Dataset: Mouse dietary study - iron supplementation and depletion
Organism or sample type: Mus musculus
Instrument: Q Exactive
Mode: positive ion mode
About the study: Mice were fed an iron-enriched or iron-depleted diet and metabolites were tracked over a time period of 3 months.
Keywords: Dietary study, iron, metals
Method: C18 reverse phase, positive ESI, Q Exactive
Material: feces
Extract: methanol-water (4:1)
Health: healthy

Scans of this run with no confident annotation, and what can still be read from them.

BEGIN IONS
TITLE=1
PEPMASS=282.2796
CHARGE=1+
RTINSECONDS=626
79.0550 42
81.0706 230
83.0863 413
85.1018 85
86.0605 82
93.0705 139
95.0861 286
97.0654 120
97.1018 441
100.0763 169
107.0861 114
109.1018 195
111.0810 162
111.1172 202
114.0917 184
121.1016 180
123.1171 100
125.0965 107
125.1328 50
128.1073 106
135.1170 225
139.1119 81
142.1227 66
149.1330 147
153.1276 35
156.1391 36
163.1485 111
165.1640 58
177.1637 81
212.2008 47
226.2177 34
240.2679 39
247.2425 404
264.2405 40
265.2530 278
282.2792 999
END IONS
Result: A weak lead: FA 18:1 amide, C18H35NO, [M+H]+. Confidence 0.52.
Peak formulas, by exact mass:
  79.0550: C6H7+
  81.0706: C6H9+
  83.0863: C6H11+
  85.1018: C6H13+
  86.0605: C4H8NO+
  93.0705: C7H9+
  95.0861: C7H11+
  97.0654: C6H9O+
  97.1018: C7H13+
  100.0763: C5H10NO+
  107.0861: C8H11+
  109.1018: C8H13+
  111.0810: C7H11O+
  111.1172: C8H15+
  114.0917: C6H12NO+
  121.1016: C9H13+
  123.1171: C9H15+
  125.0965: C8H13O+
  125.1328: C9H17+
  128.1073: C7H14NO+
  135.1170: C10H15+
  139.1119: C9H15O+
  142.1227: C8H16NO+
  149.1330: C11H17+
  153.1276: C10H17O+
  156.1391: C9H18NO+
  165.1640: C12H21+
  212.2008: C13H26NO+ (C5H10 lost)
  226.2177: C14H28NO+ (C4H8 lost)
  247.2425: C18H31+ (H2O + NH3 lost)
  265.2530: C18H33O+ (NH3 lost)
  282.2792: precursor

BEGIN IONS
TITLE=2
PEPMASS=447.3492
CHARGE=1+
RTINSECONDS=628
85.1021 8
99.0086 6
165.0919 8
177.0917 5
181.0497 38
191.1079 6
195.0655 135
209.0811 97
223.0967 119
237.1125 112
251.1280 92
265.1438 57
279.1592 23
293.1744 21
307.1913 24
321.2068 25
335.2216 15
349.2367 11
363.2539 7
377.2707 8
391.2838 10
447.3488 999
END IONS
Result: Tentative composition C28H47O4+. A better scan would help confirm this. Confidence 0.87.
Peak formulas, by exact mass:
  85.1021: C6H13+
  99.0086: C4H3O3+
  165.0919: C10H13O2+
  181.0497: C9H9O4+
  191.1079: C12H15O2+
  195.0655: C10H11O4+
  209.0811: C11H13O4+
  223.0967: C12H15O4+
  237.1125: C13H17O4+
  251.1280: C14H19O4+
  265.1438: C15H21O4+
  279.1592: C16H23O4+
  293.1744: C17H25O4+
  307.1913: C18H27O4+
  321.2068: C19H29O4+
  335.2216: C20H31O4+
  363.2539: C22H35O4+ (C6H12 lost)
  377.2707: C23H37O4+ (C5H10 lost)
  391.2838: C24H39O4+ (C4H8 lost)
  447.3488: precursor

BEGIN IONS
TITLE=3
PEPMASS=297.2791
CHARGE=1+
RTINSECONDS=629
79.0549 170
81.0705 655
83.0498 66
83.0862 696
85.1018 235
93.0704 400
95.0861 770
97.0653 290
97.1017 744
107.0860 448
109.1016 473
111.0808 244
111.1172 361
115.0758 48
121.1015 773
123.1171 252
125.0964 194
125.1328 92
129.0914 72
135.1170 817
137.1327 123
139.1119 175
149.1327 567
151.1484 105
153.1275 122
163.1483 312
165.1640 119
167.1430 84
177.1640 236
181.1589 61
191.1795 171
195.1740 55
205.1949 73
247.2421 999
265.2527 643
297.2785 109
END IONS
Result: Likely formula C19H36O2 ([M+H]+, ion C19H37O2+). Confidence 0.84.
Peak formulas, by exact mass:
  79.0549: C6H7+
  81.0705: C6H9+
  83.0498: C5H7O+
  83.0862: C6H11+
  85.1018: C6H13+
  93.0704: C7H9+
  95.0861: C7H11+
  97.0653: C6H9O+
  97.1017: C7H13+
  107.0860: C8H11+
  109.1016: C8H13+
  111.0808: C7H11O+
  111.1172: C8H15+
  115.0758: C6H11O2+
  121.1015: C9H13+
  123.1171: C9H15+
  125.0964: C8H13O+
  125.1328: C9H17+
  129.0914: C7H13O2+
  135.1170: C10H15+
  137.1327: C10H17+
  139.1119: C9H15O+
  149.1327: C11H17+
  151.1484: C11H19+
  153.1275: C10H17O+
  163.1483: C12H19+
  165.1640: C12H21+
  167.1430: C11H19O+
  181.1589: C12H21O+
  247.2421: C18H31+ (CH6O2 lost)
  265.2527: C18H33O+ (CH4O lost)
  297.2785: precursor

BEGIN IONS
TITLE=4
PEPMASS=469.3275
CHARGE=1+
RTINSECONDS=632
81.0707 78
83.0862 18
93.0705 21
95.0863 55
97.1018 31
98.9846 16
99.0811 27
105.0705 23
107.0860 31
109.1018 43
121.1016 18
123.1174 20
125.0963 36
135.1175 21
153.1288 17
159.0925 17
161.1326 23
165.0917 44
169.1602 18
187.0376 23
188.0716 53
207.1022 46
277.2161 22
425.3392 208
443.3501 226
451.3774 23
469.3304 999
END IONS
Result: Precursor loses CO2 to 425.3392. By mass alone: 169.1602 C11H21O+, 161.1326 C12H17+, 159.0925 C10H11N2+, 135.1175 C10H15+, 123.1174 C9H15+, 121.1016 C9H13+, 109.1018 C8H13+, 107.0860 C8H11+, 105.0705 C8H9+, 99.0811 C6H11O+, 97.1018 C7H13+, 95.0863 C7H11+, 93.0705 C7H9+, 83.0862 C6H11+, 81.0707 C6H9+.

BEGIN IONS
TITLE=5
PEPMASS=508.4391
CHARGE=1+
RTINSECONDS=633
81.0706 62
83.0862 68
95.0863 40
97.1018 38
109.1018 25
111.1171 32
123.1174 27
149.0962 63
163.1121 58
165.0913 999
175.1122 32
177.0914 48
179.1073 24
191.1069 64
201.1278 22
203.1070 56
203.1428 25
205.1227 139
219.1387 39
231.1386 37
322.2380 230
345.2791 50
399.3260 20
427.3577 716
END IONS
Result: Tentative composition C31H58NO4+. Confidence 0.62.
Peak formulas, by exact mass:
  81.0706: C6H9+
  83.0862: C6H11+
  95.0863: C7H11+
  149.0962: C10H13O+
  163.1121: C11H15O+
  165.0913: C10H13O2+
  177.0914: C11H13O2+
  191.1069: C12H15O2+
  203.1070: C13H15O2+
  205.1227: C13H17O2+
  322.2380: C19H32NO3+
  427.3577: C29H47O2+ (C2H11NO2 lost)

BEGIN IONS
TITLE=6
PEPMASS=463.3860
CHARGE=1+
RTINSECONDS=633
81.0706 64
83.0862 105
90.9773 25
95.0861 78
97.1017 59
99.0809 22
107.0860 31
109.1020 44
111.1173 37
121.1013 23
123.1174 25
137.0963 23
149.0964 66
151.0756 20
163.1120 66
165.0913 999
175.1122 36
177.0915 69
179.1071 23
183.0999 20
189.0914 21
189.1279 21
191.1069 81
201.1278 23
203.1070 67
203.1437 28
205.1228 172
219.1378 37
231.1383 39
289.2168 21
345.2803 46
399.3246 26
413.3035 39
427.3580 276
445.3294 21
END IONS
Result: By mass alone: 97.1017 C7H13+, 95.0861 C7H11+, 83.0862 C6H11+, 81.0706 C6H9+.

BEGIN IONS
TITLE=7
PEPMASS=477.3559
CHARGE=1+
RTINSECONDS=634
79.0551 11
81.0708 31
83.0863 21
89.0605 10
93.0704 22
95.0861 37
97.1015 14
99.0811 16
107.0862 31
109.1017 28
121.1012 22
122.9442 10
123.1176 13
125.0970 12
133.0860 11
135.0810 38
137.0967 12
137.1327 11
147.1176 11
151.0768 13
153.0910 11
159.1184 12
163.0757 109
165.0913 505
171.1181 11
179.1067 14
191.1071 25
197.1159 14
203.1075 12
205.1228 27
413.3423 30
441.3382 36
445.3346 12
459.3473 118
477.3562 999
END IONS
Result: Precursor loses H2O to 459.3473. Ranked ion formulas (unconfirmed): C29H49O5+, score 0.79; C27H50NaO5+, score 0.13. If C29H49O5+: fragment formulas: 459.3473 C29H47O4+, 441.3382 C29H45O3+, 413.3423 C28H45O2+, 205.1228 C13H17O2+, 191.1071 C12H15O2+, 165.0913 C10H13O2+, 163.0757 C10H11O2+, 135.0810 C9H11O+, 121.1012 C9H13+, 109.1017 C8H13+, 107.0862 C8H11+, 95.0861 C7H11+, 93.0704 C7H9+, 83.0863 C6H11+, 81.0708 C6H9+.

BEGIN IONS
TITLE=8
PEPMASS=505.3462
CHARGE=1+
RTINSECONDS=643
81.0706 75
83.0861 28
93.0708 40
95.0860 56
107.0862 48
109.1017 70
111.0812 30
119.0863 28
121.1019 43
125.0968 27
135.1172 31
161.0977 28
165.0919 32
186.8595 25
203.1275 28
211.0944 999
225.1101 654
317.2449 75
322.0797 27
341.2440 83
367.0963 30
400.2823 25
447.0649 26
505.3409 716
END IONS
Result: By mass alone: 109.1017 C8H13+, 95.0860 C7H11+, 81.0706 C6H9+.

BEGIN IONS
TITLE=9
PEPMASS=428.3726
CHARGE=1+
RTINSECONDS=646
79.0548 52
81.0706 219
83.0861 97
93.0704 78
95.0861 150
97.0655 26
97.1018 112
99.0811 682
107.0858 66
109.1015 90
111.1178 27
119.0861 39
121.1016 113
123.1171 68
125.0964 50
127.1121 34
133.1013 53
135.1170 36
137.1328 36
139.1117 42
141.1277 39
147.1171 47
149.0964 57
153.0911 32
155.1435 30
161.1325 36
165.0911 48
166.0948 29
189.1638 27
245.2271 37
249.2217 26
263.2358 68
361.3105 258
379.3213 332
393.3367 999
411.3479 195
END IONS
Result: Likely formula C25H46O4 ([M+NH4]+, ion C25H50NO4+). Confidence 0.77.
Peak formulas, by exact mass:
  79.0548: C6H7+
  81.0706: C6H9+
  83.0861: C6H11+
  93.0704: C7H9+
  95.0861: C7H11+
  97.1018: C7H13+
  99.0811: C6H11O+
  107.0858: C8H11+
  109.1015: C8H13+
  121.1016: C9H13+
  123.1171: C9H15+
  125.0964: C8H13O+
  133.1013: C10H13+
  139.1117: C9H15O+
  147.1171: C11H15+
  149.0964: C10H13O+
  165.0911: C10H13O2+
  361.3105: C24H41O2+ (CH9NO2 lost)
  379.3213: C24H43O3+ (CH7NO lost)
  393.3367: C25H45O3+ (H2O + NH3 lost)
  411.3479: C25H47O4+ (NH3 lost)

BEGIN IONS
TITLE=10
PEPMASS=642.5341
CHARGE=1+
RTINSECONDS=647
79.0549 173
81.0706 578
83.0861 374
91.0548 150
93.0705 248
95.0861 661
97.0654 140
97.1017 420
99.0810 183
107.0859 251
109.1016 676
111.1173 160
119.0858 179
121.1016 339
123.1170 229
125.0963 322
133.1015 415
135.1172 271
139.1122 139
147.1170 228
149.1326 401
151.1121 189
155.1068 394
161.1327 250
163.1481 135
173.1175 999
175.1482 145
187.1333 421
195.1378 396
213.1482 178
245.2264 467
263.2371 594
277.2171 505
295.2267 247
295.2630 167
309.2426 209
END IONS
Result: By mass alone: 163.1481 C12H19+, 161.1327 C12H17+, 149.1326 C11H17+, 147.1170 C11H15+, 139.1122 C9H15O+, 135.1172 C10H15+, 133.1015 C10H13+, 123.1170 C9H15+, 121.1016 C9H13+, 119.0858 C9H11+, 111.1173 C8H15+, 109.1016 C8H13+, 107.0859 C8H11+, 99.0810 C6H11O+, 97.1017 C7H13+, 97.0654 C6H9O+, 95.0861 C7H11+, 93.0705 C7H9+, 91.0548 C7H7+, 83.0861 C6H11+, 81.0706 C6H9+, 79.0549 C6H7+. Possible markers: 91.0548 (benzyl or tropylium). Ranked ion formulas (unconfirmed): C37H72NO7+, score 0.31.

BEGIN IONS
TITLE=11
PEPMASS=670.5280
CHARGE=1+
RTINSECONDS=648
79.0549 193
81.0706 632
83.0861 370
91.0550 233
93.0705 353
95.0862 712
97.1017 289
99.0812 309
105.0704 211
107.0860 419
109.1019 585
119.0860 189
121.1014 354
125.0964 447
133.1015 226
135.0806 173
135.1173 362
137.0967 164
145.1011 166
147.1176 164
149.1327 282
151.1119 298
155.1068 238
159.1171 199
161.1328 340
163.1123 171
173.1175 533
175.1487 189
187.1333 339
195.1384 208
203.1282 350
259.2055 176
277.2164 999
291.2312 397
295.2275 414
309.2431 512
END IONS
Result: By mass alone: 163.1123 C11H15O+, 161.1328 C12H17+, 159.1171 C12H15+, 149.1327 C11H17+, 147.1176 C11H15+, 145.1011 C11H13+, 137.0967 C9H13O+, 135.1173 C10H15+, 133.1015 C10H13+, 121.1014 C9H13+, 119.0860 C9H11+, 109.1019 C8H13+, 107.0860 C8H11+, 105.0704 C8H9+, 99.0812 C6H11O+, 97.1017 C7H13+, 95.0862 C7H11+, 93.0705 C7H9+, 91.0550 C7H7+, 83.0861 C6H11+, 81.0706 C6H9+, 79.0549 C6H7+. Possible markers: 91.0550 (benzyl or tropylium). Ranked ion formulas (unconfirmed): C38H72NO8+, score 0.35.

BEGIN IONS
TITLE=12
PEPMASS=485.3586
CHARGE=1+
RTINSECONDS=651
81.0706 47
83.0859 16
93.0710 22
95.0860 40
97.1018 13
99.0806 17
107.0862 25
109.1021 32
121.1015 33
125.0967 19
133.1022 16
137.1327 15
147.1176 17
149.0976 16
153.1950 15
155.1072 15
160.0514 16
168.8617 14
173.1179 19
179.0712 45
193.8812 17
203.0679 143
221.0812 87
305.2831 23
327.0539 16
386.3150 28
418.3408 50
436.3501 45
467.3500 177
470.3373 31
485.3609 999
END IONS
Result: Likely formula C29H50O4 ([M+Na]+, ion C29H50NaO4+). A better scan would help confirm this. Confidence 0.78.
Candidates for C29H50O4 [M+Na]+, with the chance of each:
  CC1=C(CCC(C)(O)CCCC(C)CCCC(C)CCCC(C)C)C(=O)C2(C)OC2(C)C1=O (0.09)
  CC1=C(C)C(=O)C2(CCC(C)(O)CCCC(C)CCCC(C)CCCC(C)C)OC2(C)C1=O (0.06)
  CC1=C(C)C(=O)C(CCC(C)(O)CCCC(C)CCCC(C)CCCC(C)CO)=C(C)C1=O (0.05)
  other (0.80)
Peak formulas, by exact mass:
  81.0706: C6H9+
  83.0859: C6H11+
  93.0710: C7H9+
  95.0860: C7H11+
  97.1018: C7H13+
  99.0806: C6H11O+
  107.0862: C8H11+
  109.1021: C8H13+
  121.1015: C9H13+
  125.0967: C8H13O+
  133.1022: C10H13+
  137.1327: C10H17+
  147.1176: C11H15+
  149.0976: C10H13O+
  155.1072: C9H15O2+
  173.1179: C9H17O3+
  179.0712: C10H11O3+
  203.0679: C10H12NaO3+
  305.2831: C19H38NaO+
  467.3500: C29H48NaO3+ (H2O lost)
  470.3373: C28H47NaO4+•
  485.3609: precursor

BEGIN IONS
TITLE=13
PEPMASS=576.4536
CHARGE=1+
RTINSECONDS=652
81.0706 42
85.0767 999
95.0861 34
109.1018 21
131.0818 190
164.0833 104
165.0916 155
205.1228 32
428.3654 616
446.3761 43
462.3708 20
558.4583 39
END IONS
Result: By mass alone: 131.0818 C5H11N2O2+, 85.0767 C4H9N2+.

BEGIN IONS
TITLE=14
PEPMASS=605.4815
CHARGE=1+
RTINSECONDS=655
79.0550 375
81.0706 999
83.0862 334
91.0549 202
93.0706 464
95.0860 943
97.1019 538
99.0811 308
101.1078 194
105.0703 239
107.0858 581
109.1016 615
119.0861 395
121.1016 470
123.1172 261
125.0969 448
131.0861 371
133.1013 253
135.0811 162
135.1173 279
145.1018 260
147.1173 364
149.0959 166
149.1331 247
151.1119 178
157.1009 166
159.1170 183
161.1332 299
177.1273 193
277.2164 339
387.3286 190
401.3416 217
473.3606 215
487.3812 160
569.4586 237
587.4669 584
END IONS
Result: Tentative composition C37H65O6+.
Peak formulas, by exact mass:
  79.0550: C6H7+
  81.0706: C6H9+
  83.0862: C6H11+
  91.0549: C7H7+
  93.0706: C7H9+
  95.0860: C7H11+
  97.1019: C7H13+
  99.0811: C6H11O+
  105.0703: C8H9+
  107.0858: C8H11+
  109.1016: C8H13+
  119.0861: C9H11+
  121.1016: C9H13+
  123.1172: C9H15+
  125.0969: C8H13O+
  131.0861: C10H11+
  133.1013: C10H13+
  135.0811: C9H11O+
  135.1173: C10H15+
  145.1018: C11H13+
  147.1173: C11H15+
  149.0959: C10H13O+
  149.1331: C11H17+
  151.1119: C10H15O+
  157.1009: C12H13+
  159.1170: C12H15+
  161.1332: C12H17+
  177.1273: C12H17O+
  277.2164: C18H29O2+
  387.3286: C26H43O2+
  401.3416: C27H45O2+
  487.3812: C31H51O4+
  569.4586: C37H61O4+ (2 H2O lost)
  587.4669: C37H63O5+ (H2O lost)

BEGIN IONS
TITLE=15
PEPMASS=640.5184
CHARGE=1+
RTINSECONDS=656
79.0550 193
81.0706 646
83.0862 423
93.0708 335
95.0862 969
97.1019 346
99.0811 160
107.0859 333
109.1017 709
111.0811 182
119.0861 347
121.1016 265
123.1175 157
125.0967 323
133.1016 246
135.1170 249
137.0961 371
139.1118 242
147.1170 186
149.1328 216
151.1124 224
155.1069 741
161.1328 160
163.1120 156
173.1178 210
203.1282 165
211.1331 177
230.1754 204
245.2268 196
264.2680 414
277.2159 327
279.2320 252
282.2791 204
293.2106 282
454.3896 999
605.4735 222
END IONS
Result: By mass alone: 161.1328 C12H17+, 151.1124 C10H15O+, 149.1328 C11H17+, 147.1170 C11H15+, 135.1170 C10H15+, 133.1016 C10H13+, 125.0967 C8H13O+, 123.1175 C9H15+, 121.1016 C9H13+, 119.0861 C9H11+, 111.0811 C7H11O+, 109.1017 C8H13+, 107.0859 C8H11+, 99.0811 C6H11O+, 97.1019 C7H13+, 95.0862 C7H11+, 93.0708 C7H9+, 83.0862 C6H11+, 81.0706 C6H9+, 79.0550 C6H7+. Ranked ion formulas (unconfirmed): C37H70NO7+, score 0.21.

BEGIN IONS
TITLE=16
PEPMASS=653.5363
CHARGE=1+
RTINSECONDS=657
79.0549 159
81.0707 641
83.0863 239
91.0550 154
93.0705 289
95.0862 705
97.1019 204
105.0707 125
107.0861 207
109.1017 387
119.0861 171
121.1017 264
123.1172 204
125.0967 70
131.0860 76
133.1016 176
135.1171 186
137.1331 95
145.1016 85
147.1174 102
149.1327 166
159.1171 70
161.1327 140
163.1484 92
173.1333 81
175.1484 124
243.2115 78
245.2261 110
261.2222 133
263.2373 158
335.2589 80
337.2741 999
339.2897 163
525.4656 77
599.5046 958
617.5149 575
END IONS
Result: Tentative composition C39H73O7+.
Peak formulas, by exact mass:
  79.0549: C6H7+
  81.0707: C6H9+
  83.0863: C6H11+
  91.0550: C7H7+
  93.0705: C7H9+
  95.0862: C7H11+
  97.1019: C7H13+
  105.0707: C8H9+
  107.0861: C8H11+
  109.1017: C8H13+
  119.0861: C9H11+
  121.1017: C9H13+
  123.1172: C9H15+
  125.0967: C8H13O+
  131.0860: C10H11+
  133.1016: C10H13+
  135.1171: C10H15+
  137.1331: C10H17+
  145.1016: C11H13+
  147.1174: C11H15+
  149.1327: C11H17+
  159.1171: C12H15+
  161.1327: C12H17+
  163.1484: C12H19+
  173.1333: C13H17+
  175.1484: C13H19+
  243.2115: C18H27+
  245.2261: C18H29+
  261.2222: C18H29O+
  263.2373: C18H31O+
  335.2589: C21H35O3+
  337.2741: C21H37O3+
  339.2897: C21H39O3+
  599.5046: C39H67O4+ (3 H2O lost)
  617.5149: C39H69O5+ (2 H2O lost)
